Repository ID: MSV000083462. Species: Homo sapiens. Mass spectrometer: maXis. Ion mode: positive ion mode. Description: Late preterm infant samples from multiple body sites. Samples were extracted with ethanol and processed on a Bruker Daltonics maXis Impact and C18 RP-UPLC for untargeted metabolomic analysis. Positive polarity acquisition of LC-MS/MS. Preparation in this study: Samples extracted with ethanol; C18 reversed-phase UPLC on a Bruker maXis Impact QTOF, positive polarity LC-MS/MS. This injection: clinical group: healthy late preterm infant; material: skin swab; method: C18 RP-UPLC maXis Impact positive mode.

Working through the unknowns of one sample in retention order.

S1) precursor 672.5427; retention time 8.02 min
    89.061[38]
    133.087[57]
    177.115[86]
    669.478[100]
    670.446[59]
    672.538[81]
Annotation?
Tentative composition C38H74NO8+. A better scan would help confirm this.

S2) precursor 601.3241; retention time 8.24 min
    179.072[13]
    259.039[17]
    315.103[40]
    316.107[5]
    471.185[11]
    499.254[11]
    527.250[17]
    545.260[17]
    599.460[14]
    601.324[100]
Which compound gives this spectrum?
Precursor loses C4H8 to 545.260. Formula candidates: C30H49O12+ (84% of fragment height).

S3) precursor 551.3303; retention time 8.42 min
    337.105[5]
    338.120[3] = C20H17FNO3+
    449.260[5]
    451.243[3]
    477.252[9] = C29H34FN2O3+ loss of C4H10O
    478.254[3]
    495.255[4]
    549.318[8]
    549.382[5]
    551.331[100] = C33H44FN2O4+ (precursor)
Which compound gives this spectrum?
C33H44FN2O4+; most likely C33H43FN2O4 as [M+H]+. No structure assigned. A better scan would help confirm this.
Chance of each structure for C33H43FN2O4 [M+H]+: Cc1nc2c(cc(C3CCC(C)(C)CC3)n2C)c(-c2cc(F)c3c(c2C)CCCO3)c1C(OC(C)(C)C)C(=O)O, p=0.27; other, p=0.73

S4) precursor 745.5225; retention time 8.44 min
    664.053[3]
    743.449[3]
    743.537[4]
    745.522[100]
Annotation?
Tentative composition C38H79KN2O7P+. This ion alone may not settle the call.

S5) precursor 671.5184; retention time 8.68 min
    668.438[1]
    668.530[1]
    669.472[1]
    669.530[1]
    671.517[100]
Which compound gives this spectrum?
Tentative composition C37H72N2O6P+. A better scan would help confirm this.

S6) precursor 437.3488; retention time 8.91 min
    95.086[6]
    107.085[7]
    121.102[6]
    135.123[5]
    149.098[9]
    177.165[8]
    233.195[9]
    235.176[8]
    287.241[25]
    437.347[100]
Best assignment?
By mass alone: 121.102 C9H13+, 95.086 C7H11+.

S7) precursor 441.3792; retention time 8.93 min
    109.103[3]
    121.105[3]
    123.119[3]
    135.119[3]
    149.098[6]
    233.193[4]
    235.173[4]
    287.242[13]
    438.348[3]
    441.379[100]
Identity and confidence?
By mass alone: 135.119 C10H15+, 123.119 C9H15+, 109.103 C8H13+.

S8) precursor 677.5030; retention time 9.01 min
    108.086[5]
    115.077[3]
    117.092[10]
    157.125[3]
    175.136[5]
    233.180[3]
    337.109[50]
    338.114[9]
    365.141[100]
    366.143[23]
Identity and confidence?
Tentative composition C37H70N2NaO7+. A better scan would help confirm this.

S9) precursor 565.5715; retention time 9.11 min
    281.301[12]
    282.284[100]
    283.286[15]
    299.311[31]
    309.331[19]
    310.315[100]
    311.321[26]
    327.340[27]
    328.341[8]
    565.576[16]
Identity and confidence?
The ion is C36H73N2O2+. A better scan would help confirm this.

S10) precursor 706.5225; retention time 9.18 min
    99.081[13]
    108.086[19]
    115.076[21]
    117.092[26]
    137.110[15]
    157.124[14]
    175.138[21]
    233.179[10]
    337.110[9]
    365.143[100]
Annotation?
Tentative composition C41H73NO6P+. This ion alone may not settle the call.

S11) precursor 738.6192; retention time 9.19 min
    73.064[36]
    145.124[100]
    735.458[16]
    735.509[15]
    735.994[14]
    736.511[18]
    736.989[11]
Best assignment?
Formula candidates: C51H80NO2+ (45% of fragment height).

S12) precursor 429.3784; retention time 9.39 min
    95.085[6] = C7H11+
    107.087[7] = C8H11+
    135.118[7] = C10H15+
    157.104[10]
    159.118[6] = C12H15+
    175.112[13] = C12H15O+
    253.200[6]
    393.357[13]
    411.365[26] = C29H47O+ loss of H2O
    429.378[100] = C29H49O2+ (precursor)
Annotation?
C29H49O2+; most likely C29H48O2 as [M+H]+. No structure assigned. A better scan would help confirm this.
Chance of each structure for C29H48O2 [M+H]+: CCC(CCC(C)C1CCC2C3C(=O)C=C4CC(O)CCC4(C)C3CCC12C)C(C)C, p=0.27; CCC(CCC(C)C1CCC2C3C(C=O)=C4CC(O)CCC4(C)C3CCC12C)C(C)C, p=0.08; Stigmastane-3,6-dione, CCC(CCC(C)C1CCC2C3CC(=O)C4CC(=O)CCC4(C)C3CCC12C)C(C)C, p=0.04; CCC(CCC(C)C1CCC2C3C(=O)C(=O)C4CCCCC4(C)C3CCC12C)C(C)C, p=0.03; other, p=0.58

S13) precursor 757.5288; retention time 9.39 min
    175.137[1]
    186.124[1] = C11H17NNa+
    215.150[1] = C12H20N2Na+
    389.256[2]
    447.300[2]
    505.340[2]
    563.385[1]
    621.419[1]
    737.509[1]
    757.528[100] = C42H75N2NaO6P+ (precursor)
What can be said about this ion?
Tentative composition C42H75N2NaO6P+. This ion alone may not settle the call.

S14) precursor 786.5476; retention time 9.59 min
    175.135[1] = C9H19O3+
    337.099[1]
    389.257[1]
    505.339[2]
    563.381[1]
    621.416[1]
    679.462[1]
    737.503[1]
    738.517[1] = C43H74NNaO5P+ loss of CH4O2
    786.548[100] = C44H78NNaO7P+ (precursor)
What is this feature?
A weak lead: PC O-36:6, C44H78NO7P, [M+Na]+. This ion alone may not settle the call.

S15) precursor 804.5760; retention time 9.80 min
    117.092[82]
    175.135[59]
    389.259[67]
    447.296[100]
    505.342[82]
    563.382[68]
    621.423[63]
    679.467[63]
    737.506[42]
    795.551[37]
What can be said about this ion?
No annotation.
